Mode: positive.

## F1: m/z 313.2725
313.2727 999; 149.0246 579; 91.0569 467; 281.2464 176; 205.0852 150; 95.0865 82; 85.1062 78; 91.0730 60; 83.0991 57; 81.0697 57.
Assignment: Tentative composition C19H37O3+. A better scan would help confirm this. RT = 165 s

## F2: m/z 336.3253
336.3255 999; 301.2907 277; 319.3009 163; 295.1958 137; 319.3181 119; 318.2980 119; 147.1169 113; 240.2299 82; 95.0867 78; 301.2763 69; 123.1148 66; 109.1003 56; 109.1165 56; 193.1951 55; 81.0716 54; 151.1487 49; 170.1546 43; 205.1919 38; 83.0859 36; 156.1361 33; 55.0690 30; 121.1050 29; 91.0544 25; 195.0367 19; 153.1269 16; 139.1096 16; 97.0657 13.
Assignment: Likely the lipid FA 22:2 amide (C22H41NO, [M+H]+). (p = 0.76). RT = 163 s.
Peak formulas, by exact mass: m/z 83.0859 C6H11+; m/z 91.0544 C7H7+; m/z 95.0867 C7H11+; m/z 97.0657 C6H9O+; m/z 109.1003 C8H13+; m/z 147.1169 C11H15+; m/z 151.1487 C11H19+; m/z 153.1269 C10H17O+; m/z 170.1546 C10H20NO+; m/z 193.1951 C14H25+; m/z 301.2907 C22H37+; m/z 319.3009 C22H39O+; m/z 336.3255 C22H42NO+ precursor

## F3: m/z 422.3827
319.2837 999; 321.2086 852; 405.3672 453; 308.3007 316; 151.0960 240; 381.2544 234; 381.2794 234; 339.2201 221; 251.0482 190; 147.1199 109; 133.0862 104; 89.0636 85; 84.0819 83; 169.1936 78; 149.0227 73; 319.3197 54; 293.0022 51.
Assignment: Composition C23H52NO5+; not identified further. A better scan would help confirm this. RT = 171 s

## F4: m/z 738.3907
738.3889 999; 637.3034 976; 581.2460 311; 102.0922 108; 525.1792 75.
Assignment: Fragments with one fitting formula: 102.0922 C5H12NO+. Ranked ion formulas (unconfirmed): C34H60NO16+ (80% of fragment height). RT = 159 s

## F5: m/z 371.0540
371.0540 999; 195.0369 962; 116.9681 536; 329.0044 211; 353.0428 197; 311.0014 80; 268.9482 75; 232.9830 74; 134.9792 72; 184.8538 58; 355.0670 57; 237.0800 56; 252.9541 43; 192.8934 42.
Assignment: Reads as metal adduct ion. (p = 0.78). RT = 168 s

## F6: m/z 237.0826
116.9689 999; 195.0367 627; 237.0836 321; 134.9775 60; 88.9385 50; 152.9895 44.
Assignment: Likely calcium adduct ion: CaC8H21O3S+. (p = 0.93). RT = 173 s

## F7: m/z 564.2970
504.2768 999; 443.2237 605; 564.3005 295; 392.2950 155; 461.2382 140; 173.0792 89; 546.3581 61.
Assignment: Neutral losses: C2H4O2 to 504.2768. Ranked ion formulas (unconfirmed): C28H47NNaO7S+ (87% of fragment height). RT = 174 s

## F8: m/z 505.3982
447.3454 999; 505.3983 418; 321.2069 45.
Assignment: Ranked ion formulas (unconfirmed): C30H53N2O4+ (78% of fragment height). RT = 156 s

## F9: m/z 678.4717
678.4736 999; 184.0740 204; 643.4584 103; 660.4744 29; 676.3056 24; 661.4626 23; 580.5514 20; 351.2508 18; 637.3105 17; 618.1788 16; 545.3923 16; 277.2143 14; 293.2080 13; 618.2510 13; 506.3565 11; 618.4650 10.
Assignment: Tentatively the lipid PC 27:1;O (C35H68NO9P, [M+H]+). A better scan would help confirm this. (p = 0.55). RT = 172 s.
Peak formulas, by exact mass: m/z 184.0740 C5H15NO4P+; m/z 351.2508 C21H35O4+; m/z 643.4584 C35H66NO7P+•; m/z 678.4736 C35H69NO9P+ precursor

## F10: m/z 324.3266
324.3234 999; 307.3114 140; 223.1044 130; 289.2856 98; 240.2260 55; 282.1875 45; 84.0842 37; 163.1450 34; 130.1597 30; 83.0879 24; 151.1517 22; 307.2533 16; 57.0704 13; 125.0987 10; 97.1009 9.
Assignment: Fragments with one fitting formula: 130.1597 C8H20N+, 97.1009 C7H13+, 57.0704 C4H9+. RT = 166 s

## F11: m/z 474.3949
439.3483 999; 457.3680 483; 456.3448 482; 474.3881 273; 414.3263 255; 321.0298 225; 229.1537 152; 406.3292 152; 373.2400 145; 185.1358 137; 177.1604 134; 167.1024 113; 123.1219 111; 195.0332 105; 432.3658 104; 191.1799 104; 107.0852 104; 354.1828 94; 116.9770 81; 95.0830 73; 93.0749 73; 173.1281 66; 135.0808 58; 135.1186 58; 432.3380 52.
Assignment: Tentative composition C30H52NO3+. RT = 176 s

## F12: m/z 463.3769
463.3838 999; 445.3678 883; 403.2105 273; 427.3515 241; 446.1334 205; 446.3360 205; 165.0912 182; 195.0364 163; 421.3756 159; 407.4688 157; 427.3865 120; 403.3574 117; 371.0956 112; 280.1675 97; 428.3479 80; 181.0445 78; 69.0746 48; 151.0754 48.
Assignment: Neutral losses: H2O to 445.3678, C2H4O2 to 403.3574. RT = 166 s

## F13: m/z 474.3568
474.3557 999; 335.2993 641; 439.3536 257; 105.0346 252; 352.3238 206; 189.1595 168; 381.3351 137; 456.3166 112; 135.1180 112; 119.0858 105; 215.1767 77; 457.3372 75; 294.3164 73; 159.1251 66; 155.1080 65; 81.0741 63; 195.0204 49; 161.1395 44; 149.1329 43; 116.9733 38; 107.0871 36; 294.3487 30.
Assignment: Tentative composition C29H48NO4+. A better scan would help confirm this. RT = 167 s

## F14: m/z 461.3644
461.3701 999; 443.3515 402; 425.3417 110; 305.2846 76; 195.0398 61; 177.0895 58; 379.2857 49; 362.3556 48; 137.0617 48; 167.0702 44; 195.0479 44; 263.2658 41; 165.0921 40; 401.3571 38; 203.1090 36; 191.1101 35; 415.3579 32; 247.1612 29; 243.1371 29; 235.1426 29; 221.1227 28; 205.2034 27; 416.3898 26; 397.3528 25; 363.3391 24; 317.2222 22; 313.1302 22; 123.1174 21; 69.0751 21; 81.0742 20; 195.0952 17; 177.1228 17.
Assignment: Neutral losses: 2 H2O to 425.3417. Fragments with one fitting formula: 123.1174 C9H15+. RT = 174 s

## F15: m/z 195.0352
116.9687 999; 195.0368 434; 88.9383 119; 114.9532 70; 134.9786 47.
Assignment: Reads as inorganic or metal-containing ion. (p = 0.80). RT = 170 s

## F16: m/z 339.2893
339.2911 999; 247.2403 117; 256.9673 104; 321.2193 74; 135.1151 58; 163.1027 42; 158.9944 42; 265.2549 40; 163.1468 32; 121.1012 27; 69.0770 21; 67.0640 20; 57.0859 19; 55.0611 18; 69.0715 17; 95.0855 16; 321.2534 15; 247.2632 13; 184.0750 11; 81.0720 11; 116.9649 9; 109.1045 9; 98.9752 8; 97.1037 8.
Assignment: Composition C21H39O3+; not identified further. Possibly formed in the source. RT = 171 s

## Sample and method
Species: Rattus norvegicus
Sample metadata: method: QTOF positive mode; material: mammary gland fat pad
Study: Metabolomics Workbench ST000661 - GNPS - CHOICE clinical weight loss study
Keywords: Metabolomics Workbench, ST000661, MS analysis
Accession: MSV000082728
